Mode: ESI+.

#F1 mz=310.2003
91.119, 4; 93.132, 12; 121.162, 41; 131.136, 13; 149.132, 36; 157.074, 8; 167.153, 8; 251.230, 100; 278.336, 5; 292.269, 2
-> Tentative composition C15H29NNaO4+. Another ion of the same compound would help confirm this. Much of the strong signal is not assigned to this ion. Retention time: 10.3 min.

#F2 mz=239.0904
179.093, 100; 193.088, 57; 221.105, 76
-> Tentative composition C12H15O5+. This scan alone may not settle the call. Retention time: 10.3 min.

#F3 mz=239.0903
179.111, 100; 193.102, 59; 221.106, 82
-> Tentative composition C12H15O5+. This scan alone may not settle the call. Much of the strong signal is not assigned to this ion. Retention time: 10.3 min.

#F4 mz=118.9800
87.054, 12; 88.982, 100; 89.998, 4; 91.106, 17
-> Likely inorganic or metal-containing ion. This scan alone may not settle the call. Retention time: 10.3 min.

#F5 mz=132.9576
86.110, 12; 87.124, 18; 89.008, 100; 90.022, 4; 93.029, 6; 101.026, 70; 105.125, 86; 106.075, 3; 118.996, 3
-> Likely inorganic or metal-containing ion. This scan alone may not settle the call. Retention time: 10.3 min.

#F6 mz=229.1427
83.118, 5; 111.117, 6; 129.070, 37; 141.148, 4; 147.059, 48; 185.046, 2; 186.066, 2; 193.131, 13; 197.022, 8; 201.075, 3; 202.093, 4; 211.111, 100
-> Tentative composition C12H21O4+. This scan alone may not settle the call. Much of the strong signal is not assigned to this ion. Retention time: 10.3 min.

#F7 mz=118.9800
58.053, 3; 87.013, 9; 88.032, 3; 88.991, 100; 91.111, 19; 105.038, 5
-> Likely inorganic or metal-containing ion. This scan alone may not settle the call. Retention time: 10.3 min.

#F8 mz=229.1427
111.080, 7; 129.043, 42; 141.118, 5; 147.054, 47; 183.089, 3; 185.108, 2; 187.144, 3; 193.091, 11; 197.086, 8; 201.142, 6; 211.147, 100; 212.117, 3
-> Ion formula C12H21O4+; adduct and structure open. This scan alone may not settle the call. Much of the strong signal is not assigned to this ion. Retention time: 10.3 min.

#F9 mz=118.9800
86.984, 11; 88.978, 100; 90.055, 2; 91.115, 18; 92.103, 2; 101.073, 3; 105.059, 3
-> Likely inorganic or metal-containing ion. This scan alone may not settle the call. Retention time: 10.3 min.

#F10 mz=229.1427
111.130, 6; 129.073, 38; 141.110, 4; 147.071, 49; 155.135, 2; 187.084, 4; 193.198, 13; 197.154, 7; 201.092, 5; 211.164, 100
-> Tentative composition C12H21O4+. This scan alone may not settle the call. Much of the strong signal is not assigned to this ion. Retention time: 10.3 min.

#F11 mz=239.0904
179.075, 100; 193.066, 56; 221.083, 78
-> Tentative composition C12H15O5+. This scan alone may not settle the call. Much of the strong signal is not assigned to this ion. Retention time: 10.3 min.

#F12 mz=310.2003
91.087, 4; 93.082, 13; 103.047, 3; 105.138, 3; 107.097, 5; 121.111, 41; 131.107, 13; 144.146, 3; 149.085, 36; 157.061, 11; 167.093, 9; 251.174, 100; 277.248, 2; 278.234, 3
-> Tentative composition C15H29NNaO4+. Another ion of the same compound would help confirm this. Much of the strong signal is not assigned to this ion. Retention time: 10.3 min.

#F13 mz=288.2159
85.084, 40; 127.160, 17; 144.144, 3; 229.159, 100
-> Tentative composition C15H30NO4+. This scan alone may not settle the call. Much of the strong signal is not assigned to this ion. Retention time: 10.3 min.

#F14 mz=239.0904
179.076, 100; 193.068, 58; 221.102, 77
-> Tentative composition C12H15O5+. This scan alone may not settle the call. Much of the strong signal is not assigned to this ion. Retention time: 10.3 min.

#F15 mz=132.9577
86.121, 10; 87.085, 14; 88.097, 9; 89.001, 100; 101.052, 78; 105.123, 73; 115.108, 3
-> Likely inorganic or metal-containing ion. This scan alone may not settle the call. Retention time: 10.3 min.

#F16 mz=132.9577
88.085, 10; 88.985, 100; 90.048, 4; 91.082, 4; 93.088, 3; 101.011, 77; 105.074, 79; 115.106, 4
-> Likely inorganic or metal-containing ion. This scan alone may not settle the call. Retention time: 10.3 min.

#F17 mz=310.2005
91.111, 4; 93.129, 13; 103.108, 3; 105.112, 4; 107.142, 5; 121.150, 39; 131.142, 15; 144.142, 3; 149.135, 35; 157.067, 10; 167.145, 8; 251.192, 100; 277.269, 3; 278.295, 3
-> Tentative composition C15H29NNaO4+. Another ion of the same compound would help confirm this. Much of the strong signal is not assigned to this ion. Retention time: 10.3 min.

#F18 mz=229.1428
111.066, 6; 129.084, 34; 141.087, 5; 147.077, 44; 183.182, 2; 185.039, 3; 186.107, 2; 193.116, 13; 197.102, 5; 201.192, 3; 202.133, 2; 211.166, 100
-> Tentative composition C12H21O4+. This scan alone may not settle the call. Much of the strong signal is not assigned to this ion. Retention time: 10.3 min.

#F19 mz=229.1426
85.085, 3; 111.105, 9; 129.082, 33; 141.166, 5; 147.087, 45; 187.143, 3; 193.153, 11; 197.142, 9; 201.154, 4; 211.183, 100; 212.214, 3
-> Tentative composition C12H21O4+. This scan alone may not settle the call. Much of the strong signal is not assigned to this ion. Retention time: 10.3 min.

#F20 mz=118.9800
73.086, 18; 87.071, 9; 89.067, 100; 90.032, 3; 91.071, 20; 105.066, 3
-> Likely inorganic or metal-containing ion. This scan alone may not settle the call. Retention time: 10.3 min.

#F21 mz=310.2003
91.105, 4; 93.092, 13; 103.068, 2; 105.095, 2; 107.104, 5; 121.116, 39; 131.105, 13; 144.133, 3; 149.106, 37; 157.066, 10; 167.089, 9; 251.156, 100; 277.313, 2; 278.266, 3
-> Tentative composition C15H29NNaO4+. Another ion of the same compound would help confirm this. Much of the strong signal is not assigned to this ion. Retention time: 10.3 min.

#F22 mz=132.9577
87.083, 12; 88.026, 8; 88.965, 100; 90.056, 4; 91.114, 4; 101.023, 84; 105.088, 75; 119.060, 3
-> Likely inorganic or metal-containing ion. This scan alone may not settle the call. Retention time: 10.3 min.

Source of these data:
Organism: Homo sapiens
MS platform: LTQ Orbitrap Velos (Thermo Scientific)
This injection: material: maternal plasma
Project: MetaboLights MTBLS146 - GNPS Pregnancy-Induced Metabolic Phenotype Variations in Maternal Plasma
Keywords: Homo sapiens
Repository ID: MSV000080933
